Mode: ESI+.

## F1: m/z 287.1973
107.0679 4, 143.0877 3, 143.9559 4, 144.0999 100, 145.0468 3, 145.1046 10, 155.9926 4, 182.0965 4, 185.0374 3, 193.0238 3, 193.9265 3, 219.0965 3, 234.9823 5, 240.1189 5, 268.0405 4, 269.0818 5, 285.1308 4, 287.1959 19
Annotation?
Best ion formula, uncertain: C14H27N2O4+. This scan alone may not settle the call. Estimated probability 0.79. Elutes at 0.3 min.
Assigned peaks: 144.0999 = C7H14NO2+; 287.1959 = precursor

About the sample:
Organism: Citrus sinensis
MS platform: maXis 4G
Extract: ethanol (100%)
Material: leaf
Data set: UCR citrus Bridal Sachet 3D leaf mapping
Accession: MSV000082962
